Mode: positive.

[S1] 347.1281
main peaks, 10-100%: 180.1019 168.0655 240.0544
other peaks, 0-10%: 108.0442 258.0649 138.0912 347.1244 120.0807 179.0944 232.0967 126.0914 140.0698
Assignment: Fragments with one fitting formula: 168.0655 C8H10NO3+, 108.0442 C6H6NO+. Retention 230 s.

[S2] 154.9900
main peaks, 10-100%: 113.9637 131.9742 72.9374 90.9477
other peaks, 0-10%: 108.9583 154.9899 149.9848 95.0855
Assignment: Likely inorganic or metal-containing ion. Retention 231 s.

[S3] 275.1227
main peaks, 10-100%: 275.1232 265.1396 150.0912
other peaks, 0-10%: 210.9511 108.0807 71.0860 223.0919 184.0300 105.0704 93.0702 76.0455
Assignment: Fragments with one fitting formula: 150.0912 C9H12NO+, 108.0807 C7H10N+, 105.0704 C8H9+, 93.0702 C7H9+, 71.0860 C5H11+. Retention 232 s.

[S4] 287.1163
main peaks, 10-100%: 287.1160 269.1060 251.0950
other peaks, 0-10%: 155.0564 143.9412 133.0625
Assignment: Losses from the precursor: H2O to 269.1060, 2 H2O to 251.0950. Retention 233 s.

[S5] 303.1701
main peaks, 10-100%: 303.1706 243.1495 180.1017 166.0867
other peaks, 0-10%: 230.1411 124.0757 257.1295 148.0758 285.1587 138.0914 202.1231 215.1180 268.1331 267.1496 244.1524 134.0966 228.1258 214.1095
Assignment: Losses from the precursor: C2H4O2 to 243.1495. [M+H]+ of C17H22N2O3; a weak lead is CCC1=C(C)C(=O)NC1=Cc1[nH]c(C)c(CCC(=O)O)c1C or something close to it. Class: Tetrapyrroles and derivatives. Retention 237 s.
Chance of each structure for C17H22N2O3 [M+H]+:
29% CCC1=C(C)C(=O)NC1=Cc1[nH]c(C)c(CCC(=O)O)c1C
5% CCC1=C(CC)C(=Cc2[nH]cc(CCC(=O)O)c2C)NC1=O
4% CCC1=C(C)C(=O)NC1=Cc1cc(C)c(CCCC(=O)O)[nH]1
62% not listed

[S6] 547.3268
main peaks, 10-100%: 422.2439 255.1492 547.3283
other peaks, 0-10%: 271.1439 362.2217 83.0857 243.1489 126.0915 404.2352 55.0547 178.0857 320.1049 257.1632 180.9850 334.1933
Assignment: Assigned ions: 422.2439 C25H32N3O3+, 362.2217 C23H28N3O+, 271.1439 C16H19N2O2+, 255.1492 C16H19N2O+. Likely formula C32H42N4O4 ([M+H]+, ion C32H43N4O4+). Class: Tetrapyrroles and derivatives. Retention 250 s.

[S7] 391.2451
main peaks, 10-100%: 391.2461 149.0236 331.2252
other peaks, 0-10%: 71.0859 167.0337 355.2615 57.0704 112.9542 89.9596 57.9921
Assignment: Losses from the precursor: C2H4O2 to 331.2252. Assigned ions: 331.2252 C19H32NaO3+, 167.0337 C8H7O4+, 149.0236 C8H5O3+, 71.0859 C5H11+. Likely formula C21H36O5 ([M+Na]+, ion C21H36NaO5+). Retention 250 s.
Chance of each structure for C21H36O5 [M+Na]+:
10% 1,2r-diacetoxy-4r-hydroxy-n-heptadeca-16-yne, C#CCCCCCCCCCCCC(O)CC(COC(C)=O)OC(C)=O
10% [(2R,4R)-2-acetyloxy-1-hydroxyheptadec-16-yn-4-yl] acetate, C#CCCCCCCCCCCCC(CC(CO)OC(C)=O)OC(C)=O
4% 1,4r-diacetoxy-2r-hydroxy-n-heptadec-16-yne, C#CCCCCCCCCCCCC(CC(O)COC(C)=O)OC(C)=O
76% not listed

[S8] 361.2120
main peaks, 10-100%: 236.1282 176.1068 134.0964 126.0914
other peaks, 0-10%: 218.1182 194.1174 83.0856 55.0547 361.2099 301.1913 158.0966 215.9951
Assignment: Fragments with one fitting formula: 134.0964 C9H12N+, 126.0914 C7H12NO+, 83.0856 C6H11+. Formula candidates: C20H29N2O4+ (97% of fragment height). The first would be C20H28N2O4 as [M+H]+. Retention 253 s.

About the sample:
Source: Homo sapiens
MS platform: Q Exactive
Material: feces
Treatment: Rox diet
Time: day 0 of diet
Clinical group: rheumatoid arthritis
Dataset: Pilot Data - Human Rheumatoid arthritis
